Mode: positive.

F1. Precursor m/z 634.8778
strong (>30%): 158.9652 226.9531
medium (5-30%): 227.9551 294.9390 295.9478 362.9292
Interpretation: Reads as inorganic or metal-containing ion. Retention time: 2356 s.

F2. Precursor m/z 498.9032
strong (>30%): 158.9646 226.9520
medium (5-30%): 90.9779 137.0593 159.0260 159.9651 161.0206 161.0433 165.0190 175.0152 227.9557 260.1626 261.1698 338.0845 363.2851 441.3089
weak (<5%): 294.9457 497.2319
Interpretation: Reads as inorganic or metal-containing ion. Retention time: 2353 s.

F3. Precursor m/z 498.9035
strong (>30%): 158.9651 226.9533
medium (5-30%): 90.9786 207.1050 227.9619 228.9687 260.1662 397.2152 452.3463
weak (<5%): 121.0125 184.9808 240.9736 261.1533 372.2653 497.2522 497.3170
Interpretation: Reads as inorganic or metal-containing ion. Retention time: 2367 s.

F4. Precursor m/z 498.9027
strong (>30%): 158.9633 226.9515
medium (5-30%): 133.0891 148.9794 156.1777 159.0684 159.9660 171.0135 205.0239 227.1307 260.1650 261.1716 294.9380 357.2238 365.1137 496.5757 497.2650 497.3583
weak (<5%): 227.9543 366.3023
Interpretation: Reads as inorganic or metal-containing ion. Retention time: 2351 s.

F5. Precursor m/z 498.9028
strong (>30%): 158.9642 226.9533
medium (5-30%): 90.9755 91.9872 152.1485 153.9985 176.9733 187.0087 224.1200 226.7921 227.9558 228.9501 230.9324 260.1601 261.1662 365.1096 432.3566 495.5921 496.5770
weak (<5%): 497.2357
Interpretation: Reads as inorganic or metal-containing ion. Retention time: 2365 s.

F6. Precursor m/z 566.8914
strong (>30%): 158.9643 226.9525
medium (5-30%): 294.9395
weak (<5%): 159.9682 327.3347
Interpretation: Reads as inorganic or metal-containing ion. Retention time: 2355 s.

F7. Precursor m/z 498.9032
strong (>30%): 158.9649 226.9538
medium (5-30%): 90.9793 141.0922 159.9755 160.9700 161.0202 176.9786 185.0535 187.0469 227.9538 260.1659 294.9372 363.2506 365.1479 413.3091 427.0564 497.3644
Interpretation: Reads as inorganic or metal-containing ion. Retention time: 2350 s.

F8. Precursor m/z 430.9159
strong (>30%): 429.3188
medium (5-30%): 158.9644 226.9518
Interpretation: Reads as inorganic or metal-containing ion. Retention time: 2361 s.

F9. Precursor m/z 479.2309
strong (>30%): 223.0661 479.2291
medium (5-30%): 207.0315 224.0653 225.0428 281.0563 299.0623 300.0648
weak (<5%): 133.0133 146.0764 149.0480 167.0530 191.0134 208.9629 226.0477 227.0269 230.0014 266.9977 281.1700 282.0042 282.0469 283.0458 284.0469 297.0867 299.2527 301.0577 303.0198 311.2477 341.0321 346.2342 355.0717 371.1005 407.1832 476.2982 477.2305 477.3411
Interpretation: Reads as siloxane background ion. Retention time: 2365 s.

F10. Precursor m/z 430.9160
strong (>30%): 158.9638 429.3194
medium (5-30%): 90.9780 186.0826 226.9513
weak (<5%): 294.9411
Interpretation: Reads as inorganic or metal-containing ion. Retention time: 2360 s.

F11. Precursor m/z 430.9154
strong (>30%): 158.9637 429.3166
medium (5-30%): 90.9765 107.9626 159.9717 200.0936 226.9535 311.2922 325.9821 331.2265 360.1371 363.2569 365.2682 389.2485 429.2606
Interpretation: Reads as inorganic or metal-containing ion. Retention time: 2358 s.

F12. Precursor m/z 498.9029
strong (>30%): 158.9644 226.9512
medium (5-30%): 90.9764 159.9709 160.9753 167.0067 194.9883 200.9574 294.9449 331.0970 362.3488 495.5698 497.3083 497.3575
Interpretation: Reads as inorganic or metal-containing ion. Retention time: 2360 s.

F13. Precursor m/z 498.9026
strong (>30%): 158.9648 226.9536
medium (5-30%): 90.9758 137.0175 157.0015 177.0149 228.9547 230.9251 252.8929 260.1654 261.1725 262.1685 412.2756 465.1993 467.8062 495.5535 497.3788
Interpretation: Reads as inorganic or metal-containing ion. Retention time: 2354 s.

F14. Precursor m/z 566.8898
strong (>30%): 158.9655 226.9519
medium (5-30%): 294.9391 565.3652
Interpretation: Reads as inorganic or metal-containing ion. Retention time: 2354 s.

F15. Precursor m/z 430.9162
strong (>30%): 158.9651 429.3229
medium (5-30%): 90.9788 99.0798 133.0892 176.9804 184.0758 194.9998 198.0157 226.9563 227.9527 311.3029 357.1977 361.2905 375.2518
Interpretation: Reads as inorganic or metal-containing ion. Retention time: 2355 s.

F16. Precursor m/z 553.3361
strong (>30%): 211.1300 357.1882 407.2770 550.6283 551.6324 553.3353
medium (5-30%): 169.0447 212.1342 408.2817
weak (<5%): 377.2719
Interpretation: C28H50NaO9+; most likely C28H50O9 as [M+Na]+. No structure assigned. Retention time: 2349 s.

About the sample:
Species: Pseudomonas aeruginosa
MS platform: maXis
Preparation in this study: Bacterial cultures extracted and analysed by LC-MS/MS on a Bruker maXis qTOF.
Strain: PAO1 phzF2 transposon mutant
Genotype: phzF2 transposon insertion mutant
Data set: Paeruginosa PAO1 - PhzF2 metabolomics
Repository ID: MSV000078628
